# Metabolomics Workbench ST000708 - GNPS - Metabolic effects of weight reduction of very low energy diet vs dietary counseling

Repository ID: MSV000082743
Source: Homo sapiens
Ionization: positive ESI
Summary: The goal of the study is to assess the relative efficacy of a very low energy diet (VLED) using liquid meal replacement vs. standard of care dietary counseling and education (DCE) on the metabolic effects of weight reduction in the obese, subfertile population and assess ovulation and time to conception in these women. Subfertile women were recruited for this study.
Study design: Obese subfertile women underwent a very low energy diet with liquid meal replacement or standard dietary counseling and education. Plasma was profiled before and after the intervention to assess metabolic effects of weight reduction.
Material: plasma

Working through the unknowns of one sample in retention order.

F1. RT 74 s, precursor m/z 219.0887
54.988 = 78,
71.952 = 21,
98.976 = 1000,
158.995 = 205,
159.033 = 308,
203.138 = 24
Likely metal adduct ion. Estimated probability 0.71.

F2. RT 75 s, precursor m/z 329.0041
98.984 = 1000 C2H4KO2+,
174.990 = 439 C6H4KN2O2+,
176.987 = 155 C6H6KN2S+,
250.986 = 105,
251.004 = 195,
252.991 = 404 C9H10KO4S+,
253.001 = 158,
329.000 = 471 C10H14KN2O4S2+ (precursor)
Best ion formula, uncertain: C10H14KN2O4S2+. A better scan would help confirm this. Estimated probability 0.62.

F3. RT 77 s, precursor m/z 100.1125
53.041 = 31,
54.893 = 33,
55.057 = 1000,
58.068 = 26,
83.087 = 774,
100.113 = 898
Ion formula C6H14N+; adduct and structure open.

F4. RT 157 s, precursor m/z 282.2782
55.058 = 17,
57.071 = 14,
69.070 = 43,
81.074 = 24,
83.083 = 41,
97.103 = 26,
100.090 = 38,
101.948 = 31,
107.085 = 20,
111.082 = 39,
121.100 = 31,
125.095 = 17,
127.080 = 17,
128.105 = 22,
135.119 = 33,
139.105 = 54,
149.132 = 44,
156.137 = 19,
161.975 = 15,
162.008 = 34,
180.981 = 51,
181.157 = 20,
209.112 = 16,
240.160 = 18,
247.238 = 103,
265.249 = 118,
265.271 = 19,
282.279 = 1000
Ion formula C18H36NO+; adduct and structure open.

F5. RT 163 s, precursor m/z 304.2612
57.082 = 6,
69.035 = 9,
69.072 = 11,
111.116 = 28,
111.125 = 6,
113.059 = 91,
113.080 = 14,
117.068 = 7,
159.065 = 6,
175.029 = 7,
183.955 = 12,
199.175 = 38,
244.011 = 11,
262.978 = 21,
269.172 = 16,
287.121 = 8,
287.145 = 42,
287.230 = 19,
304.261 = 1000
Ion formula C18H35NNaO+; adduct and structure open. Another ion of the same compound would help confirm this.

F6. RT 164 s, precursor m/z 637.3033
337.023 = 55 C11H15O8P2+,
393.084 = 52 C15H23O8P2+,
469.115 = 34 C21H27O8P2+,
525.179 = 174 C25H35O8P2+,
581.241 = 552 C29H43O8P2+,
637.303 = 1000 C33H51O8P2+ (precursor)
Best ion formula, uncertain: C33H51O8P2+. Another ion of the same compound would help confirm this. Estimated probability 0.76.

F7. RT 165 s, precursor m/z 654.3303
337.022 = 26,
393.083 = 32,
525.178 = 109 C25H35O8P2+,
581.241 = 397 C29H43O8P2+,
637.303 = 1000 C33H51O8P2+,
654.331 = 209 C33H54NO8P2+ (precursor)
[M+NH4]+ of C33H50O8P2; best candidate, uncertain: CC(C)(C)c1ccc(OP2(=O)OCC3(CO2)COP(=O)(Oc2ccc(C(C)(C)C)cc2C(C)(C)C)OC3)c(C(C)(C)C)c1. Estimated probability 0.63.
Structure candidates for C33H50O8P2 [M+NH4]+, most likely first: CC(C)(C)c1ccc(OP2(=O)OCC3(CO2)COP(=O)(Oc2ccc(C(C)(C)C)cc2C(C)(C)C)OC3)c(C(C)(C)C)c1: 63%; none of these: 37%

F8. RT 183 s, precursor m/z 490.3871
83.086 = 42 C6H11+,
100.112 = 485 C6H14N+,
391.284 = 19,
455.324 = 58,
455.353 = 88 C30H47O3+,
490.388 = 1000 C30H52NO4+ (precursor)
Best ion formula, uncertain: C30H52NO4+. Estimated probability 0.74.

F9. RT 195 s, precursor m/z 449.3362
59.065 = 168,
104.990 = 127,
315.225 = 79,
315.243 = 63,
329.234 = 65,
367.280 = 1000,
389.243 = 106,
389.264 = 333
Ion formula C26H45N2O4+; adduct and structure open. Another ion of the same compound would help confirm this. Some main peaks are unassigned, so the spectrum may be mixed.

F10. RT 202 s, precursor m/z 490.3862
83.086 = 61 C6H11+,
100.113 = 639 C6H14N+,
149.023 = 17,
313.269 = 27,
391.284 = 44 C24H39O4+,
455.338 = 112,
455.373 = 35,
473.353 = 21,
490.387 = 1000 C30H52NO4+ (precursor)
Likely formula C30H51NO4 ([M+H]+, ion C30H52NO4+). Estimated probability 0.74.

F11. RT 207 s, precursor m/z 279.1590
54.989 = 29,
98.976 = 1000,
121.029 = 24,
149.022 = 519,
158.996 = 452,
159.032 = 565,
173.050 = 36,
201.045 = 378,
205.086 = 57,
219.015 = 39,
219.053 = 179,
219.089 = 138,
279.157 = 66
Likely calcium adduct ion: CaC10H27N2O4+. Estimated probability 0.73.

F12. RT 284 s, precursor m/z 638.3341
215.142 = 20,
223.051 = 56 C11H12O3P+,
271.205 = 50 C19H27O+,
279.114 = 64 C15H20O3P+,
335.176 = 82 C19H28O3P+,
397.059 = 22,
453.121 = 108 C21H27O7P2+,
509.183 = 330 C25H35O7P2+,
565.246 = 295 C29H43O7P2+,
621.307 = 1000 C33H51O7P2+,
638.334 = 170 C33H54NO7P2+ (precursor)
Best ion formula, uncertain: C33H54NO7P2+. Estimated probability 0.59.
Structure candidates for C33H50O7P2 [M+NH4]+, most likely first: CC(C)(C)c1ccc(OP2OCC3(CO2)COP(=O)(Oc2ccc(C(C)(C)C)cc2C(C)(C)C)OC3)c(C(C)(C)C)c1: 39%; none of these: 61%

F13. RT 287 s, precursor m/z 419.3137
57.074 = 80,
71.087 = 207,
85.103 = 102,
127.148 = 216 C9H19+,
149.022 = 542 C8H5O3+,
149.045 = 24,
167.031 = 80,
256.998 = 15,
275.152 = 24,
275.163 = 75 C17H23O3+,
275.176 = 102,
275.204 = 24,
293.181 = 41,
419.315 = 1000 C26H43O4+ (precursor)
Best ion formula, uncertain: C26H43O4+. The call may need more than this one scan. Estimated probability 0.61.

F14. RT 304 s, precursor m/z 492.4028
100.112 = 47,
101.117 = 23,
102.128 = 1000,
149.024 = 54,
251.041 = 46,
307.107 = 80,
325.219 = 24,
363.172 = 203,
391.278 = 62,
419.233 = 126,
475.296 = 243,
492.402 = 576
Best ion formula, uncertain: C30H54NO4+. The call may need more than this one scan. Estimated probability 0.65.

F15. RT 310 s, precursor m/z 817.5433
163.110 = 48 C9H13N3+•,
179.097 = 15,
219.171 = 157,
236.250 = 9,
346.179 = 10,
364.191 = 35 C23H26NO3+,
470.229 = 24,
526.269 = 17,
526.293 = 41 C34H40NO4+,
537.232 = 17 C28H33N4O7+,
561.222 = 18,
576.248 = 18,
576.279 = 32,
576.294 = 40 C34H42NO7+,
632.328 = 221,
688.391 = 392 C40H54N3O7+,
688.441 = 33,
744.443 = 95,
744.470 = 156 C45H64N2O7+•,
756.733 = 10,
757.588 = 15,
800.514 = 86,
817.540 = 1000 C48H73N4O7+ (precursor)
Best ion formula, uncertain: C48H73N4O7+. A better scan would help confirm this. Estimated probability 0.68.

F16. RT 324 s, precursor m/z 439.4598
59.061 = 47,
84.083 = 113,
88.112 = 1000 C5H14N+,
100.112 = 354 C6H14N+,
422.347 = 114
Best ion formula, uncertain: C28H59N2O+. Estimated probability 0.72.

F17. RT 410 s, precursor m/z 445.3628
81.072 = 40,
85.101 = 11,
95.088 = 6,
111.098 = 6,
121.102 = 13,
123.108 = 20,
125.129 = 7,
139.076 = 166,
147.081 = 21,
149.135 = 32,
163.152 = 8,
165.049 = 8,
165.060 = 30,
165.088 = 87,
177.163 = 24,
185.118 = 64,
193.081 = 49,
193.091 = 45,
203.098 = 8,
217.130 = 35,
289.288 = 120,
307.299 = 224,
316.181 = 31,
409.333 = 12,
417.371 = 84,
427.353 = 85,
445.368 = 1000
Neutral losses: H2O to 427.353. Formula candidates: C24H49N2O5+, score 0.76. The first would be C24H48N2O5 as [M+H]+. Assuming C24H49N2O5+: fragments: 427.353 C24H47N2O4+, 307.299 C21H39O+, 289.288 C21H37+, 193.081 C6H13N2O5+, 177.163 C13H21+, 139.076 C8H11O2+, 121.102 C9H13+, 85.101 C6H13+. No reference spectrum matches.

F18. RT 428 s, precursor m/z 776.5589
294.314 = 19,
307.300 = 17,
385.273 = 518 C25H37O3+,
392.291 = 277 C20H43NO4P+,
508.277 = 40,
635.536 = 153,
758.548 = 26 C45H77NO6P+,
776.555 = 1000 C45H79NO7P+ (precursor)
A weak lead: PE O-40:7, C45H78NO7P, [M+H]+. Estimated probability 0.51.

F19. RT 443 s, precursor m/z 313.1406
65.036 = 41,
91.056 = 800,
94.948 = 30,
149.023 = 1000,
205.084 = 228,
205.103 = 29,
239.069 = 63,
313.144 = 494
Ion formula C19H21O4+; adduct and structure open. A better scan would help confirm this.
